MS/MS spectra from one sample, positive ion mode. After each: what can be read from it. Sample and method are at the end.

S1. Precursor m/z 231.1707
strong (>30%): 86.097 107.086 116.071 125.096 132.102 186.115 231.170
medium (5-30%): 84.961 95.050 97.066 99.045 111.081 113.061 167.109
Likely formula C11H22N2O3 ([M+H]+, ion C11H23N2O3+). Eluted at 83 s.

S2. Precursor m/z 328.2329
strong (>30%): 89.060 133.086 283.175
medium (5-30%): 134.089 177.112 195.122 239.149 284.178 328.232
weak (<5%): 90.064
Tentatively CCOCCOCCOCCOCCOCCOCCO (C14H30O7, [M+NH4]+). Likely class: Organooxygen compounds. Eluted at 97 s.
Annotated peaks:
89.060 C4H9O2+
133.086 C6H13O3+
177.112 C8H17O4+
195.122 C8H19O5+
239.149 C10H23O6+ (C4H11NO lost)
283.175 C12H27O7+ (C2H7N lost)
328.232 C14H34NO7+ (precursor)
Structure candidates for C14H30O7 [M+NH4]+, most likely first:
0.62 CCOCCOCCOCCOCCOCCOCCO
0.38 not listed

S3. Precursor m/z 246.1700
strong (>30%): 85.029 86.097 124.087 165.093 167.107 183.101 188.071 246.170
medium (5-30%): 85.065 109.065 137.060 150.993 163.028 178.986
Composition C12H24NO4+; not identified further. Eluted at 90 s.

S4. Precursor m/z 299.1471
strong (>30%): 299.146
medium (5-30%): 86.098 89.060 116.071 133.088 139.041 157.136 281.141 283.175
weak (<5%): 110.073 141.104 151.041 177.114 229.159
Fragments with one fitting formula: 116.071 C5H10NO2+, 89.060 C4H9O2+. Commonly read as 89.060 (polyethylene glycol unit), though other structures fit. Eluted at 86 s.

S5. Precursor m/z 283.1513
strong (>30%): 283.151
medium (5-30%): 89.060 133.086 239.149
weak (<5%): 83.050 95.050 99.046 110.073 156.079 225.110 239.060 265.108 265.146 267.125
Ion formula probably C13H24NaO5+. A better scan would help confirm this. Eluted at 80 s.
Annotated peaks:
89.060 C4H9O2+
133.086 C6H13O3+
225.110 C10H18NaO4+ (C3H6O lost)
283.151 C13H24NaO5+ (precursor)

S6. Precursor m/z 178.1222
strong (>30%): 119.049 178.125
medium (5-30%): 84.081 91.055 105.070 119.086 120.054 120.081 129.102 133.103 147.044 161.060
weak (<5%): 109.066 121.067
Precursor loses C3H9N to 119.049. Fragments with one fitting formula: 120.081 C8H10N+, 119.086 C9H11+, 105.070 C8H9+, 91.055 C7H7+, 84.081 C5H10N+. Commonly read as 91.055 (benzyl or tropylium), 84.081 (lysine or pipecolate immonium), though other structures fit. Formula candidates: C11H16NO+ (score 0.49, explains 42%). Eluted at 87 s.

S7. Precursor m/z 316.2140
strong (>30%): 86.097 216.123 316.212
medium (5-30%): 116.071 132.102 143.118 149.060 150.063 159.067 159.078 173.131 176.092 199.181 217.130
Ion formula probably C16H30NO5+. Eluted at 86 s.
Annotated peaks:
86.097 C5H12N+
116.071 C5H10NO2+
132.102 C6H14NO2+
149.060 C9H9O2+
159.067 C10H9NO+•
176.092 C7H14NO4+
216.123 C10H18NO4+
316.212 C16H30NO5+ (precursor)
Structure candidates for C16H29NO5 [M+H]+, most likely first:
0.42 COC(=O)CCC(=O)OCCN1C(C)(C)CC(O)CC1(C)C
0.58 not listed

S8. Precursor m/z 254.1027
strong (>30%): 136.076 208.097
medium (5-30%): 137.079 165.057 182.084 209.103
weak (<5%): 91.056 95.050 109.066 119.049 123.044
[M+H]+ of C12H15NO5, probably N-Lactoyl-tyrosine (N-Lac-Tyr), CC(O)C(=O)NC(Cc1ccc(O)cc1)C(=O)O. Likely class: Carboxylic acids and derivatives. Eluted at 96 s.
Annotated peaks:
136.076 C8H10NO+ tyrosine immonium
208.097 C11H14NO3+ (CH2O2 lost)
Structure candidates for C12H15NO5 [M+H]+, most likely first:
0.87 N-Lactoyl-tyrosine (N-Lac-Tyr), CC(O)C(=O)NC(Cc1ccc(O)cc1)C(=O)O
0.13 not listed

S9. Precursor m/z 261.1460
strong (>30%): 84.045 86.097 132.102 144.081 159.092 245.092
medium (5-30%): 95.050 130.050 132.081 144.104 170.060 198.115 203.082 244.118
[M+H]+ of C11H20N2O5; a weak lead is gamma-Glutamylleucine, CC(C)CC(NC(=O)CCC(N)C(=O)O)C(=O)O or something close to it. Likely class: Carboxylic acids and derivatives. Eluted at 83 s.
Annotated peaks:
84.045 C4H6NO+
86.097 C5H12N+
95.050 C6H7O+
130.050 C5H8NO3+
132.081 C9H10N+
132.102 C6H14NO2+
144.081 C10H10N+
159.092 C10H11N2+
244.118 C11H18NO5+ (NH3 lost)
Structure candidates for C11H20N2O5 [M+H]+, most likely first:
0.51 gamma-Glutamylleucine, CC(C)CC(NC(=O)CCC(N)C(=O)O)C(=O)O
0.05 gamma-Glu-Ile, CCC(C)C(NC(=O)CCC(N)C(=O)O)C(=O)O
0.44 not listed

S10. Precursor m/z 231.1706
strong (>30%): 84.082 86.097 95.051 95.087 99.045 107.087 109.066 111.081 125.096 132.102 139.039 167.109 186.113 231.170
Composition C11H23N2O3+; not identified further. A better scan would help confirm this. Eluted at 89 s.

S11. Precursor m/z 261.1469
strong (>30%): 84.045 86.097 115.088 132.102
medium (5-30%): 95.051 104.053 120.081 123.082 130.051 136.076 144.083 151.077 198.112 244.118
Precursor loses C6H10O4 to 115.088. Fragments with one fitting formula: 86.097 C5H12N+, 84.045 C4H6NO+. Commonly read as 86.097 (leucine or isoleucine immonium), 84.045 (glutamate or glutamine fragment), though other structures fit. Eluted at 91 s.

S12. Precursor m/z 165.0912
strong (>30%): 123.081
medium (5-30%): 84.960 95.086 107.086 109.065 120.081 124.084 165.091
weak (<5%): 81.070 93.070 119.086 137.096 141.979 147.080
Precursor loses C2H2O to 123.081. Formula candidates: C10H13O2+ (score 0.86, explains 76%). Assuming C10H13O2+: main product ions: 147.080 C10H11O+, 137.096 C9H13O+, 123.081 C8H11O+, 109.065 C7H9O+, 107.086 C8H11+, 95.086 C7H11+. Eluted at 85 s.

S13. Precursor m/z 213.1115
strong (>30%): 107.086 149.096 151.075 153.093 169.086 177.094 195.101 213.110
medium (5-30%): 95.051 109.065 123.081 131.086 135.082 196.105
Precursor loses H2O to 195.101, CH2O2 + H2O to 149.096. Formula candidates: C11H17O4+ (score 0.87, explains 65%). The first would be C11H16O4 as [M+H]+. Assuming C11H17O4+: main product ions: 195.101 C11H15O3+, 169.086 C9H13O3+, 151.075 C9H11O2+, 149.096 C10H13O+, 131.086 C10H11+, 123.081 C8H11O+, 109.065 C7H9O+, 107.086 C8H11+. Eluted at 83 s.

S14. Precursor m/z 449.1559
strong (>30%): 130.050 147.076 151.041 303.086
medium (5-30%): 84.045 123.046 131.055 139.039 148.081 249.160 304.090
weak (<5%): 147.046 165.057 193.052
Likely formula C21H24N2O9 ([M+H]+, ion C21H25N2O9+). Eluted at 81 s.
Annotated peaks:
84.045 C4H6NO+
130.050 C5H8NO3+
139.039 C7H7O3+
147.076 C5H11N2O3+
249.160 C14H21N2O2+
303.086 C16H15O6+
Structure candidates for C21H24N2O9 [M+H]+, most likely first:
0.15 NC(=O)CCC(NCc1c(O)cc(O)c2c1OC(c1ccc(O)c(O)c1)C(O)C2)C(=O)O (in silico)
0.85 not listed

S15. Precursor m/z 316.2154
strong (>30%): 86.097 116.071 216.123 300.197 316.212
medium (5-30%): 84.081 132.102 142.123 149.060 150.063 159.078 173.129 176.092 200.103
Fragments with one fitting formula: 142.123 C8H16NO+, 116.071 C5H10NO2+, 86.097 C5H12N+, 84.081 C5H10N+. Commonly read as 86.097 (leucine or isoleucine immonium), 84.081 (lysine or pipecolate immonium), though other structures fit. Eluted at 78 s.

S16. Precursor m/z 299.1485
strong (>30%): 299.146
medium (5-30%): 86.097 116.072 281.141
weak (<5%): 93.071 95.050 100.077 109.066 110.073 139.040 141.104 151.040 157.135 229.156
Fragments with one fitting formula: 86.097 C5H12N+. Commonly read as 86.097 (leucine or isoleucine immonium), though other structures fit. Eluted at 80 s.

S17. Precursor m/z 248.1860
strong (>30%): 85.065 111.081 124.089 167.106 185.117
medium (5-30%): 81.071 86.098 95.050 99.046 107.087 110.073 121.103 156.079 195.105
Likely formula C12H22O4 ([M+NH4]+, ion C12H26NO4+). Eluted at 78 s.
Annotated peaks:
85.065 C5H9O+
111.081 C7H11O+
167.106 C10H15O2+ (C2H11NO2 lost)
185.117 C10H17O3+ (C2H9NO lost)

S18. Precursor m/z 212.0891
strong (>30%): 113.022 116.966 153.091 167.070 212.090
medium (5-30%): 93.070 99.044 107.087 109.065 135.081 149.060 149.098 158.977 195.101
Ion formula probably C8H15NNaO4+. Eluted at 96 s.

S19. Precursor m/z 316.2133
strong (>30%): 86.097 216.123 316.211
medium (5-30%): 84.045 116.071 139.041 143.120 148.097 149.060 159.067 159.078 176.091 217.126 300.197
Ion formula probably C16H30NO5+. Eluted at 91 s.
Annotated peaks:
84.045 C4H6NO+
86.097 C5H12N+
116.071 C5H10NO2+
148.097 C6H14NO3+
149.060 C9H9O2+
176.091 C7H14NO4+
216.123 C10H18NO4+
316.211 C16H30NO5+ (precursor)
Structure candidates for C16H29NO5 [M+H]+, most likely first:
0.42 COC(=O)CCC(=O)OCCN1C(C)(C)CC(O)CC1(C)C
0.58 not listed

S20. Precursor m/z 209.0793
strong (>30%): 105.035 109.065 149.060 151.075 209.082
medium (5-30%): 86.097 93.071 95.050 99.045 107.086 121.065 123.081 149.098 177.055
Fragments with one fitting formula: 123.081 C8H11O+, 121.065 C8H9O+, 109.065 C7H9O+, 107.086 C8H11+, 99.045 C5H7O2+, 95.050 C6H7O+. Eluted at 78 s.

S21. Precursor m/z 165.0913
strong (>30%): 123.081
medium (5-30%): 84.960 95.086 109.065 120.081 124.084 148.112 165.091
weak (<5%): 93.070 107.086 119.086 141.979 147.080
Precursor loses C2H2O to 123.081. Formula candidates: C10H13O2+ (score 0.84, explains 62%). Assuming C10H13O2+: fragments: 123.081 C8H11O+, 109.065 C7H9O+, 107.086 C8H11+, 95.086 C7H11+. Eluted at 79 s.

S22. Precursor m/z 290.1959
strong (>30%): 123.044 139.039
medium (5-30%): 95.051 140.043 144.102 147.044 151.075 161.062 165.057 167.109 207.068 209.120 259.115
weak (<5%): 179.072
Ion formula probably C14H28NO5+. This spectrum alone may not be enough to confirm it. Eluted at 80 s.
Annotated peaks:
123.044 C7H7O2+
139.039 C7H7O3+
147.044 C9H7O2+
151.075 C9H11O2+

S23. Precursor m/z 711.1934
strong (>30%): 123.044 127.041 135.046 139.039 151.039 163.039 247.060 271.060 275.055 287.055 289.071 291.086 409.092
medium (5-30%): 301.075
Likely formula C35H34O16 ([M+H]+, ion C35H35O16+). Likely class: Flavonoids. Eluted at 88 s.
Annotated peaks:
123.044 C7H7O2+
139.039 C7H7O3+
151.039 C8H7O3+
163.039 C9H7O3+
247.060 C13H11O5+
271.060 C15H11O5+
275.055 C14H11O6+
287.055 C15H11O6+
289.071 C15H13O6+
291.086 C15H15O6+
301.075 C9H17O11+
409.092 C22H17O8+
Structure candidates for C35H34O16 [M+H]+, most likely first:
0.16 Oc1cc(O)c2c(c1)OC(c1ccc(O)c(O)c1)C(OC1OCC(O)C(O)C1O)C2c1c(O)cc(O)c2c1OC(c1ccc(O)c(O)c1)C(O)C2 (in silico)
0.06 Oc1cc(O)c2c(c1)OC(c1ccc(O)c(O)c1)C(O)C2c1c(OC2OCC(O)C(O)C2O)cc(O)c2c1OC(c1ccc(O)c(O)c1)C(O)C2
0.78 not listed

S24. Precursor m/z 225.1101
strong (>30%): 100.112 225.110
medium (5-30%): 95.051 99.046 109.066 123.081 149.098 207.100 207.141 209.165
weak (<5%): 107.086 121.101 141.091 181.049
Ion formula probably C10H18NaO4+. A better scan would help confirm this. Eluted at 82 s.

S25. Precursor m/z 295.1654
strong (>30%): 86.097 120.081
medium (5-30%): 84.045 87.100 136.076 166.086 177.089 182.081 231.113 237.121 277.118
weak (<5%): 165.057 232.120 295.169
[M+H]+ of C15H22N2O4; a weak lead is H-Leu-Tyr-OH, CC(C)CC(N)C(=O)NC(Cc1ccc(O)cc1)C(=O)O or something close to it. Likely class: Carboxylic acids and derivatives. Eluted at 77 s.
Annotated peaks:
84.045 C4H6NO+
86.097 C5H12N+
120.081 C8H10N+
136.076 C8H10NO+
166.086 C9H12NO2+
182.081 C9H12NO3+
231.113 C13H15N2O2+ (C2H8O2 lost)
295.169 C15H23N2O4+ (precursor)
Structure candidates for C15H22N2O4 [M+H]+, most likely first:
0.54 H-Leu-Tyr-OH, CC(C)CC(N)C(=O)NC(Cc1ccc(O)cc1)C(=O)O
0.11 Ile-Tyr, CCC(C)C(N)C(=O)NC(Cc1ccc(O)cc1)C(=O)O
0.35 not listed

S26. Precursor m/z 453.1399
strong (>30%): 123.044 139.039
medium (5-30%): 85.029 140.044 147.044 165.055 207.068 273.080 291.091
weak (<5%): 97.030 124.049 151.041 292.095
[M+H]+ of C21H24O11; a weak lead is Catechin 7-O-glucopyranoside, OCC1OC(Oc2cc(O)c3c(c2)OC(c2ccc(O)c(O)c2)C(O)C3)C(O)C(O)C1O or something close to it. Likely class: Flavonoids. Eluted at 89 s.
Annotated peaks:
85.029 C4H5O2+
123.044 C7H7O2+
139.039 C7H7O3+
147.044 C9H7O2+
165.055 C9H9O3+
273.080 C8H17O10+
Structure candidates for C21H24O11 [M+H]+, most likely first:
0.50 Catechin 7-O-glucopyranoside, OCC1OC(Oc2cc(O)c3c(c2)OC(c2ccc(O)c(O)c2)C(O)C3)C(O)C(O)C1O
0.17 Catechin-5-O-glucoside, OCC1OC(Oc2cc(O)cc3c2CC(O)C(c2ccc(O)c(O)c2)O3)C(O)C(O)C1O
0.07 Catechin 4'-O-glucopyranoside, OCC1OC(Oc2ccc(C3Oc4cc(O)cc(O)c4CC3O)cc2O)C(O)C(O)C1O
0.05 Catechin 3'-glucoside, OCC1OC(Oc2cc(C3Oc4cc(O)cc(O)c4CC3O)ccc2O)C(O)C(O)C1O
0.21 not listed

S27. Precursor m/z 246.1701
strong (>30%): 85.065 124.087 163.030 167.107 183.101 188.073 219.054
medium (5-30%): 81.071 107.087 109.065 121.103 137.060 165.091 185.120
Ion formula probably C12H24NO4+. Eluted at 84 s.

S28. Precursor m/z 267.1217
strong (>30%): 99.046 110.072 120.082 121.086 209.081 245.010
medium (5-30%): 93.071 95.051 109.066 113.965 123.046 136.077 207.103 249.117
Fragments with one fitting formula: 121.086 C5H13O3+. Eluted at 85 s.

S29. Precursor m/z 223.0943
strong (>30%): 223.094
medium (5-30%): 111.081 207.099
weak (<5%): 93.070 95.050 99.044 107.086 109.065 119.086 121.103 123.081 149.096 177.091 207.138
Fragments with one fitting formula: 123.081 C8H11O+, 111.081 C7H11O+, 109.065 C7H9O+, 107.086 C8H11+, 99.044 C5H7O2+, 95.050 C6H7O+, 93.070 C7H9+. Eluted at 90 s.

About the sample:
Source: Homo sapiens
Acquired on: Q Exactive
Preparation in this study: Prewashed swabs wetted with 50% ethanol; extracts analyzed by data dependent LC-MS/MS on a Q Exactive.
Extract: 50% ethanol swab
Material: skin and surface swab
Study: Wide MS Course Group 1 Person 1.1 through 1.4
